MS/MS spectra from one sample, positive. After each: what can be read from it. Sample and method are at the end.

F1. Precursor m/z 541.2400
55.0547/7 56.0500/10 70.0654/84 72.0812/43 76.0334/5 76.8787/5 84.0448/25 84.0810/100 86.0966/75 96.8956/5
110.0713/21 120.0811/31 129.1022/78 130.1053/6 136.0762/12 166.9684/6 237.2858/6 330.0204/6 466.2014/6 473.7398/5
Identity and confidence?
Low-mass fragments fit 136.0762 C8H10NO+, 129.1022 C6H13N2O+, 120.0811 C8H10N+, 110.0713 C5H8N3+, 86.0966 C5H12N+, 84.0810 C5H10N+, 84.0448 C4H6NO+, 72.0812 C4H10N+, 70.0654 C4H8N+, 56.0500 C3H6N+, 55.0547 C4H7+. No confident formula. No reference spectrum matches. tR 216 s.

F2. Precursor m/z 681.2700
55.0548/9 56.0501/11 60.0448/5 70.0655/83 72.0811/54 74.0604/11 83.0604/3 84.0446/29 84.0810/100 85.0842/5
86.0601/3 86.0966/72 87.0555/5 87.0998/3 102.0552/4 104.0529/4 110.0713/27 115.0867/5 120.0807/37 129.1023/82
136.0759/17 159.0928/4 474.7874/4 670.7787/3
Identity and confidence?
Low-mass fragments fit 136.0759 C8H10NO+, 129.1023 C6H13N2O+, 120.0807 C8H10N+, 115.0867 C5H11N2O+, 110.0713 C5H8N3+, 86.0966 C5H12N+, 84.0810 C5H10N+, 84.0446 C4H6NO+, 74.0604 C3H8NO+, 72.0811 C4H10N+, 70.0655 C4H8N+, 56.0501 C3H6N+, 55.0548 C4H7+. No confident formula. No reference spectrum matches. tR 218 s.

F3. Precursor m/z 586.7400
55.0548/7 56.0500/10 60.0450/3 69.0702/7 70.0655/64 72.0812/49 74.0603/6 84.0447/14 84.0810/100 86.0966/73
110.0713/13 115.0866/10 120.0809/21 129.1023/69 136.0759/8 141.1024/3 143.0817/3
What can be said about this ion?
Low-mass fragments fit 136.0759 C8H10NO+, 129.1023 C6H13N2O+, 120.0809 C8H10N+, 115.0866 C5H11N2O+, 110.0713 C5H8N3+, 86.0966 C5H12N+, 84.0810 C5H10N+, 84.0447 C4H6NO+, 74.0603 C3H8NO+, 72.0812 C4H10N+, 70.0655 C4H8N+, 69.0702 C5H9+, 56.0500 C3H6N+, 55.0548 C4H7+. No confident formula. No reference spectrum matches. tR 220 s.

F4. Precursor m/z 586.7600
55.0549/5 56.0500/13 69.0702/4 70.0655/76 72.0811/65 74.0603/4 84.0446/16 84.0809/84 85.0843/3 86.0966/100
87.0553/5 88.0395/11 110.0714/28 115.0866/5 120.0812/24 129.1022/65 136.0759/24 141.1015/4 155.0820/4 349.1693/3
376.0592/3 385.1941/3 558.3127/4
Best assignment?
Low-mass fragments fit 136.0759 C8H10NO+, 129.1022 C6H13N2O+, 120.0812 C8H10N+, 115.0866 C5H11N2O+, 110.0714 C5H8N3+, 88.0395 C3H6NO2+, 86.0966 C5H12N+, 84.0809 C5H10N+, 84.0446 C4H6NO+, 72.0811 C4H10N+, 70.0655 C4H8N+, 56.0500 C3H6N+, 55.0549 C4H7+. No confident formula. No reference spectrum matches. tR 224 s.

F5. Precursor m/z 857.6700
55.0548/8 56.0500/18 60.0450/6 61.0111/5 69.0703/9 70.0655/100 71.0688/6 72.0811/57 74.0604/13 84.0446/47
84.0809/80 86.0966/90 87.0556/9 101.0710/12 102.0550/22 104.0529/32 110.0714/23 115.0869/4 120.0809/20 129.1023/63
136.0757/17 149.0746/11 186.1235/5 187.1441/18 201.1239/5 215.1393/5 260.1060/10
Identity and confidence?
Low-mass fragments fit 136.0757 C8H10NO+, 129.1023 C6H13N2O+, 120.0809 C8H10N+, 110.0714 C5H8N3+, 102.0550 C4H8NO2+, 101.0710 C4H9N2O+, 87.0556 C3H7N2O+, 86.0966 C5H12N+, 84.0809 C5H10N+, 84.0446 C4H6NO+, 74.0604 C3H8NO+, 72.0811 C4H10N+, 70.0655 C4H8N+, 69.0703 C5H9+, 60.0450 C2H6NO+, 56.0500 C3H6N+, 55.0548 C4H7+. No confident formula. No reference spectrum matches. tR 225 s.

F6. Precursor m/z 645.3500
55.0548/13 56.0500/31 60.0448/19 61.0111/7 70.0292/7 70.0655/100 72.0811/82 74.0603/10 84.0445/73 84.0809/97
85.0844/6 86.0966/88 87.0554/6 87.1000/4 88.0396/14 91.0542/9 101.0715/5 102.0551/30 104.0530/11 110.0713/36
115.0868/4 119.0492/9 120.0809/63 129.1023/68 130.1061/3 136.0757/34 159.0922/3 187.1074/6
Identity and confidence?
Low-mass fragments fit 136.0757 C8H10NO+, 129.1023 C6H13N2O+, 120.0809 C8H10N+, 110.0713 C5H8N3+, 102.0551 C4H8NO2+, 101.0715 C4H9N2O+, 91.0542 C7H7+, 88.0396 C3H6NO2+, 87.0554 C3H7N2O+, 86.0966 C5H12N+, 84.0809 C5H10N+, 84.0445 C4H6NO+, 74.0603 C3H8NO+, 72.0811 C4H10N+, 70.0655 C4H8N+, 70.0292 C3H4NO+, 60.0448 C2H6NO+, 56.0500 C3H6N+, 55.0548 C4H7+. No confident formula. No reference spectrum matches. tR 228 s.

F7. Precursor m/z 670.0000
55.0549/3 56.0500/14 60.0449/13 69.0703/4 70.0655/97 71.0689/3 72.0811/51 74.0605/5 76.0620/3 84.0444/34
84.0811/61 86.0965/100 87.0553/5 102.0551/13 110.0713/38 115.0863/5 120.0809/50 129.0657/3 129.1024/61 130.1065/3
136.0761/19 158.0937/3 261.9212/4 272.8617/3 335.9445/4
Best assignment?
Low-mass fragments fit 136.0761 C8H10NO+, 129.1024 C6H13N2O+, 120.0809 C8H10N+, 115.0863 C5H11N2O+, 110.0713 C5H8N3+, 102.0551 C4H8NO2+, 87.0553 C3H7N2O+, 86.0965 C5H12N+, 84.0811 C5H10N+, 84.0444 C4H6NO+, 74.0605 C3H8NO+, 72.0811 C4H10N+, 70.0655 C4H8N+, 60.0449 C2H6NO+, 56.0500 C3H6N+. No confident formula. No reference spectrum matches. tR 235 s.

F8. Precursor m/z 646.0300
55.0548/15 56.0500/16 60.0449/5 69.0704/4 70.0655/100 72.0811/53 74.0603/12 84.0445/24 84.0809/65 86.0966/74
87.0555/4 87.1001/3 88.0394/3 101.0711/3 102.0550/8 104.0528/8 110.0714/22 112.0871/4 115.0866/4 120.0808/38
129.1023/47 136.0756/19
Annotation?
Low-mass fragments fit 136.0756 C8H10NO+, 129.1023 C6H13N2O+, 120.0808 C8H10N+, 110.0714 C5H8N3+, 102.0550 C4H8NO2+, 86.0966 C5H12N+, 84.0809 C5H10N+, 84.0445 C4H6NO+, 74.0603 C3H8NO+, 72.0811 C4H10N+, 70.0655 C4H8N+, 56.0500 C3H6N+, 55.0548 C4H7+. No confident formula. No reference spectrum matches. tR 243 s.

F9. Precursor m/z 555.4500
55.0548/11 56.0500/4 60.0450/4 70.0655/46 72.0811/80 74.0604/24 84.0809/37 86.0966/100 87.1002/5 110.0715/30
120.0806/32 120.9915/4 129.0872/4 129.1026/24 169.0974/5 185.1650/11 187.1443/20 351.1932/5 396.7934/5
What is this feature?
Low-mass fragments fit 129.1026 C6H13N2O+, 120.0806 C8H10N+, 110.0715 C5H8N3+, 86.0966 C5H12N+, 84.0809 C5H10N+, 74.0604 C3H8NO+, 72.0811 C4H10N+, 70.0655 C4H8N+, 55.0548 C4H7+. Ranked ion formulas (unconfirmed): C35H59N2O3+ (83% of fragment height). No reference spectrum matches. tR 248 s.

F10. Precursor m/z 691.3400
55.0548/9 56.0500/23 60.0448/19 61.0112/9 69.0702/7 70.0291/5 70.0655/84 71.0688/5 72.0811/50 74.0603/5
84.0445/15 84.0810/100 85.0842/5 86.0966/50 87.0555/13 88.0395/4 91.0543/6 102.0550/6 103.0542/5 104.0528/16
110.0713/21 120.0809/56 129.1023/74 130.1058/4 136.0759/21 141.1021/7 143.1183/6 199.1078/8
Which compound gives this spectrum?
Low-mass fragments fit 143.1183 C7H15N2O+, 136.0759 C8H10NO+, 129.1023 C6H13N2O+, 120.0809 C8H10N+, 110.0713 C5H8N3+, 102.0550 C4H8NO2+, 91.0543 C7H7+, 87.0555 C3H7N2O+, 86.0966 C5H12N+, 84.0810 C5H10N+, 84.0445 C4H6NO+, 72.0811 C4H10N+, 70.0655 C4H8N+, 69.0702 C5H9+, 60.0448 C2H6NO+, 56.0500 C3H6N+, 55.0548 C4H7+. No confident formula. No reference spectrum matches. tR 255 s.

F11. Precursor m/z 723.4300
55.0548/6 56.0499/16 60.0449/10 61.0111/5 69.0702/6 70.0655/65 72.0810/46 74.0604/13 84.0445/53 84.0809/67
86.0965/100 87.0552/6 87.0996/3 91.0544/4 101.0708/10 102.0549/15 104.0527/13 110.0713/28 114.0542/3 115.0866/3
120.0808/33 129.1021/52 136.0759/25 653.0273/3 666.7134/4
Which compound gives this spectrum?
Low-mass fragments fit 136.0759 C8H10NO+, 129.1021 C6H13N2O+, 120.0808 C8H10N+, 110.0713 C5H8N3+, 102.0549 C4H8NO2+, 101.0708 C4H9N2O+, 87.0552 C3H7N2O+, 86.0965 C5H12N+, 84.0809 C5H10N+, 84.0445 C4H6NO+, 74.0604 C3H8NO+, 72.0810 C4H10N+, 70.0655 C4H8N+, 69.0702 C5H9+, 60.0449 C2H6NO+, 56.0499 C3H6N+, 55.0548 C4H7+. No confident formula. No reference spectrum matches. tR 261 s.

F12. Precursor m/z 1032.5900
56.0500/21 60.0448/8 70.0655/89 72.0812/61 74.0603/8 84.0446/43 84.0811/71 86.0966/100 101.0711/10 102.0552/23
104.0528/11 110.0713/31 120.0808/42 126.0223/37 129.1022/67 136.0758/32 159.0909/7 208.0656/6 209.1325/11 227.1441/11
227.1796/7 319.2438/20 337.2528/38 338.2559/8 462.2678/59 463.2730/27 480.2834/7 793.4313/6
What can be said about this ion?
The ion is C52H91N2O14S2+. What was isolated is the M+1 isotope of that ion. Confidence 0.92. tR 261 s.

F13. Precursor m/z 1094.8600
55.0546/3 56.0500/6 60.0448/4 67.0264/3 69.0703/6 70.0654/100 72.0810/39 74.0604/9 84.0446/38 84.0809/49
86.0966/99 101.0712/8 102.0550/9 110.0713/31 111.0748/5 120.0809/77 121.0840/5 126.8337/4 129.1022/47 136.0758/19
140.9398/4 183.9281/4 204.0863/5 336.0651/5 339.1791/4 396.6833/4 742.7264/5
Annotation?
Low-mass fragments fit 136.0758 C8H10NO+, 129.1022 C6H13N2O+, 120.0809 C8H10N+, 110.0713 C5H8N3+, 102.0550 C4H8NO2+, 101.0712 C4H9N2O+, 86.0966 C5H12N+, 84.0809 C5H10N+, 84.0446 C4H6NO+, 74.0604 C3H8NO+, 72.0810 C4H10N+, 70.0654 C4H8N+, 69.0703 C5H9+, 56.0500 C3H6N+. No confident formula. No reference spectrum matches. tR 271 s.

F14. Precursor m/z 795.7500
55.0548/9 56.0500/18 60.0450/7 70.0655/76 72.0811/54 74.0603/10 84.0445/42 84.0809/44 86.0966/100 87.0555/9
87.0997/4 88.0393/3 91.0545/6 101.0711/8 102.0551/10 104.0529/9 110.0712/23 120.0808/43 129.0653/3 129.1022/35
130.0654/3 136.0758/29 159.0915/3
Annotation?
Low-mass fragments fit 136.0758 C8H10NO+, 129.1022 C6H13N2O+, 120.0808 C8H10N+, 110.0712 C5H8N3+, 102.0551 C4H8NO2+, 101.0711 C4H9N2O+, 91.0545 C7H7+, 87.0555 C3H7N2O+, 86.0966 C5H12N+, 84.0809 C5H10N+, 84.0445 C4H6NO+, 74.0603 C3H8NO+, 72.0811 C4H10N+, 70.0655 C4H8N+, 60.0450 C2H6NO+, 56.0500 C3H6N+, 55.0548 C4H7+. No confident formula. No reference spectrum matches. tR 291 s.

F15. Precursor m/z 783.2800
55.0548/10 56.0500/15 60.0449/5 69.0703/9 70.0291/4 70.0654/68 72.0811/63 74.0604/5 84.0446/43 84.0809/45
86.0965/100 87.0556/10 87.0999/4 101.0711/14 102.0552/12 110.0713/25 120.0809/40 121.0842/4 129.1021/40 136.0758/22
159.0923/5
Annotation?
Low-mass fragments fit 159.0923 C10H11N2+, 136.0758 C8H10NO+, 120.0809 C8H10N+, 110.0713 C5H8N3+, 102.0552 C4H8NO2+, 101.0711 C4H9N2O+, 87.0556 C3H7N2O+, 86.0965 C5H12N+, 84.0809 C5H10N+, 84.0446 C4H6NO+, 74.0604 C3H8NO+, 72.0811 C4H10N+, 70.0654 C4H8N+, 69.0703 C5H9+, 60.0449 C2H6NO+, 56.0500 C3H6N+, 55.0548 C4H7+. No confident formula. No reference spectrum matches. tR 300 s.

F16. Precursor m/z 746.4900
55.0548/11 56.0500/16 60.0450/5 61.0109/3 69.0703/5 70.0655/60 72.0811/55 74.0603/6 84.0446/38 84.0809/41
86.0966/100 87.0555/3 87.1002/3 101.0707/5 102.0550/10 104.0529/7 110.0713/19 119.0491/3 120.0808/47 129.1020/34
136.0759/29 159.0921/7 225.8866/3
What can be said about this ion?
Low-mass fragments fit 159.0921 C10H11N2+, 136.0759 C8H10NO+, 120.0808 C8H10N+, 110.0713 C5H8N3+, 102.0550 C4H8NO2+, 101.0707 C4H9N2O+, 86.0966 C5H12N+, 84.0809 C5H10N+, 84.0446 C4H6NO+, 74.0603 C3H8NO+, 72.0811 C4H10N+, 70.0655 C4H8N+, 69.0703 C5H9+, 56.0500 C3H6N+, 55.0548 C4H7+. No confident formula. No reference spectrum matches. tR 306 s.

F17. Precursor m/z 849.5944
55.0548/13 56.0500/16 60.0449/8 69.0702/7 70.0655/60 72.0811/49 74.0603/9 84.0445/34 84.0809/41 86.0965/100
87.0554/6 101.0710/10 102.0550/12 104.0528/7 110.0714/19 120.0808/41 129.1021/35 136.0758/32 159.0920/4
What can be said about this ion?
Low-mass fragments fit 136.0758 C8H10NO+, 129.1021 C6H13N2O+, 120.0808 C8H10N+, 110.0714 C5H8N3+, 102.0550 C4H8NO2+, 101.0710 C4H9N2O+, 87.0554 C3H7N2O+, 86.0965 C5H12N+, 84.0809 C5H10N+, 84.0445 C4H6NO+, 74.0603 C3H8NO+, 72.0811 C4H10N+, 70.0655 C4H8N+, 69.0702 C5H9+, 60.0449 C2H6NO+, 56.0500 C3H6N+, 55.0548 C4H7+. No confident formula. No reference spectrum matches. tR 315 s.

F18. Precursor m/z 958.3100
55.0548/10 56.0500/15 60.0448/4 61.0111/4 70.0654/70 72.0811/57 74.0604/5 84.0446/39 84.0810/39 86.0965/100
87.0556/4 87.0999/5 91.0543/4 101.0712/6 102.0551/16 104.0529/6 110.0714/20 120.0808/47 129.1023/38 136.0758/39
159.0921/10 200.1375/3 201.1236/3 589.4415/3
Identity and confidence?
Low-mass fragments fit 159.0921 C10H11N2+, 136.0758 C8H10NO+, 129.1023 C6H13N2O+, 120.0808 C8H10N+, 110.0714 C5H8N3+, 102.0551 C4H8NO2+, 101.0712 C4H9N2O+, 86.0965 C5H12N+, 84.0810 C5H10N+, 84.0446 C4H6NO+, 74.0604 C3H8NO+, 72.0811 C4H10N+, 70.0654 C4H8N+, 56.0500 C3H6N+, 55.0548 C4H7+. No confident formula. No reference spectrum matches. tR 322 s.

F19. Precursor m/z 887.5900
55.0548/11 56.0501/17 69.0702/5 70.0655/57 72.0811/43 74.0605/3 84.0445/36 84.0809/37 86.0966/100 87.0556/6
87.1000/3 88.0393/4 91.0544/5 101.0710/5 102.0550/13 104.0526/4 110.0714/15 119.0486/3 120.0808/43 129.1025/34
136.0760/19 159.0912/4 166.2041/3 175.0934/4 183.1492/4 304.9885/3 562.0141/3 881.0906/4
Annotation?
Low-mass fragments fit 136.0760 C8H10NO+, 129.1025 C6H13N2O+, 120.0808 C8H10N+, 110.0714 C5H8N3+, 102.0550 C4H8NO2+, 101.0710 C4H9N2O+, 91.0544 C7H7+, 87.0556 C3H7N2O+, 86.0966 C5H12N+, 84.0809 C5H10N+, 84.0445 C4H6NO+, 72.0811 C4H10N+, 70.0655 C4H8N+, 69.0702 C5H9+, 56.0501 C3H6N+, 55.0548 C4H7+. No confident formula. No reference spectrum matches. tR 325 s.

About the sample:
Organism: Mus musculus
MS platform: Q Exactive
Preparation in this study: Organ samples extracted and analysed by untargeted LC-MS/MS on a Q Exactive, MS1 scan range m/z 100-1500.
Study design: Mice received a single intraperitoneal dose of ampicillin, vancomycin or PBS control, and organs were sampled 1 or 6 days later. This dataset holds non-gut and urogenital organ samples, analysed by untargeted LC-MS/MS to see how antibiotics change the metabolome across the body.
Sample metadata: material: thymus; sex: female
Project: ABX 3D Mouse Plates 22-28
